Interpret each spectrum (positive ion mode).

MsmsSpectrum(title="S1", pepmass=315.1248, data={105.033: (264, "C7H5O+ benzoyl"), 113.062: 38, 148.984: 33, 149.006: 49, 149.027: 49, 149.060: (999, "C9H9O2+"), 150.033: 44, 150.063: 132, 160.094: 28, 168.140: 20, 173.127: 39, 185.144: 34, 195.143: 21, 209.117: 43, 213.146: 24, 233.118: (53, "C14H17O3+ loss of C4H2O2"), 256.258: 130, 259.253: 37, 260.221: 23, 269.237: 29, 275.091: 33, 275.272: 30, 278.217: 53, 279.147: 29, 297.187: 21, 313.206: 26, 313.267: 251})
ID: [M+H]+ of C18H18O5, probably Diethylene glycol dibenzoate, O=C(OCCOCCOC(=O)c1ccccc1)c1ccccc1. (p = 0.83). RT = 7.1 min.
Candidates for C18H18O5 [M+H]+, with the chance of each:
  Diethylene glycol dibenzoate, O=C(OCCOCCOC(=O)c1ccccc1)c1ccccc1, p=0.83
  none of these, p=0.17

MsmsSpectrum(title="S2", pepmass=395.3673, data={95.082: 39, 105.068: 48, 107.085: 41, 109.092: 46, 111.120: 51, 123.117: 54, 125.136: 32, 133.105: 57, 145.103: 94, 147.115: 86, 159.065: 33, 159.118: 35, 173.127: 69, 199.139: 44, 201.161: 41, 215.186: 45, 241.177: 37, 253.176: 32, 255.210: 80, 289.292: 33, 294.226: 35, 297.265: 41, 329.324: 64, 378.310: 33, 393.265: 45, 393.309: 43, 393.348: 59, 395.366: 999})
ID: Best ion formula, uncertain: C29H47+. This scan alone may not settle the call. RT = 7.1 min

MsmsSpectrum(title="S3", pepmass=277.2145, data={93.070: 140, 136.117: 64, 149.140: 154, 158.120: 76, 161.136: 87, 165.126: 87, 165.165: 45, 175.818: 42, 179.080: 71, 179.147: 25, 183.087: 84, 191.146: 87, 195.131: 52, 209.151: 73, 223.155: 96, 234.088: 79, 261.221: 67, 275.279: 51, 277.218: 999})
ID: Best ion formula, uncertain: C18H29O2+. This scan alone may not settle the call. RT = 7.2 min

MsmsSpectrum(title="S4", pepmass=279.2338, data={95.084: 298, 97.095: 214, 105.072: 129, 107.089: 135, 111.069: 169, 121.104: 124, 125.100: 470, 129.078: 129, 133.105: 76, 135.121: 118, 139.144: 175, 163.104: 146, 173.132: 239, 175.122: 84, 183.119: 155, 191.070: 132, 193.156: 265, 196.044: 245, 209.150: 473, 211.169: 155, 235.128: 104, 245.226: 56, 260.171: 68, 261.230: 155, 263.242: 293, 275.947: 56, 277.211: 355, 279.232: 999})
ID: The ion is C18H31O2+. This scan alone may not settle the call. Much of the strong signal is not assigned to this ion. RT = 7.1 min

MsmsSpectrum(title="S5", pepmass=382.3303, data={97.111: 38, 100.054: 120, 100.075: (999, "C5H10NO+"), 101.052: 39, 101.083: 72, 110.109: 43, 118.082: 166, 119.069: 34, 119.084: 31, 121.103: 34, 125.071: 42, 153.134: 47, 161.132: 37, 173.113: 61, 211.115: 41, 227.170: 34, 247.247: 37, 250.023: 36, 256.196: 31, 277.218: 48, 293.223: 67, 297.228: 42, 319.226: 34, 323.221: 47, 334.984: 51, 335.243: 47, 380.290: 52, 382.328: (645, "C23H44NO3+ precursor")})
ID: Best ion formula, uncertain: C23H44NO3+. (p = 0.68). RT = 7.1 min

MsmsSpectrum(title="S6", pepmass=315.1236, data={74.961: 20, 105.033: (224, "C7H5O+"), 109.036: 32, 121.097: 24, 125.090: 39, 149.013: 30, 149.060: (999, "C9H9O2+"), 150.057: 117, 161.132: 46, 165.135: 28, 172.133: 30, 183.133: 25, 193.158: 23, 195.130: 28, 228.092: 22, 245.184: 24, 256.254: 84, 257.242: 23, 257.266: 23, 279.239: 25, 295.211: 30, 297.196: 24, 297.287: 21, 298.282: 21, 299.246: 23, 313.267: 29})
ID: [M+H]+ of C18H18O5; best candidate, uncertain: Diethylene glycol dibenzoate, O=C(OCCOCCOC(=O)c1ccccc1)c1ccccc1. This scan alone may not settle the call. (p = 0.62). RT = 7.1 min.
Candidates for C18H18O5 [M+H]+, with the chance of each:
  Diethylene glycol dibenzoate, O=C(OCCOCCOC(=O)c1ccccc1)c1ccccc1, p=0.62
  none of these, p=0.38

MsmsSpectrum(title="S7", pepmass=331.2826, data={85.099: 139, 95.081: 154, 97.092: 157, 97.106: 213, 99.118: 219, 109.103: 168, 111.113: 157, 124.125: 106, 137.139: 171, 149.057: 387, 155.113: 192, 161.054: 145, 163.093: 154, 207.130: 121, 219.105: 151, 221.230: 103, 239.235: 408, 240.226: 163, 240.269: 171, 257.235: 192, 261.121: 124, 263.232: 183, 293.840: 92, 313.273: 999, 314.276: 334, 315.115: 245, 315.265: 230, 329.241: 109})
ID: Ion C19H39O4+, likely [M+H]+ of C19H38O4; structure open. Much of the strong signal is not assigned to this ion. RT = 7.1 min

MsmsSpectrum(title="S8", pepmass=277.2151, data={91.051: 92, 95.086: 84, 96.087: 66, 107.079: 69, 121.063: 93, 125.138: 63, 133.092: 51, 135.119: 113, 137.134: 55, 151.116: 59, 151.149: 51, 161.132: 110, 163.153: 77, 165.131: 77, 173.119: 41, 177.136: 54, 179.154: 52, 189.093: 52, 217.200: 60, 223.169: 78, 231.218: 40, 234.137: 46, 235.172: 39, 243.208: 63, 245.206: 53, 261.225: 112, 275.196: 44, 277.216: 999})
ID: Best ion formula, uncertain: C18H29O2+. RT = 7.1 min

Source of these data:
Species: Homo sapiens
Instrument: maXis
Preparation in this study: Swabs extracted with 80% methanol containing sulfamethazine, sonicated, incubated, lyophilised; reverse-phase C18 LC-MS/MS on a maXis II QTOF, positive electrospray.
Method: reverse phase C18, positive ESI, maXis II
Clinical group: deceased
Extract: 80% methanol
Treatment: decomposition of donor body outdoors
Material: skin swab
Study: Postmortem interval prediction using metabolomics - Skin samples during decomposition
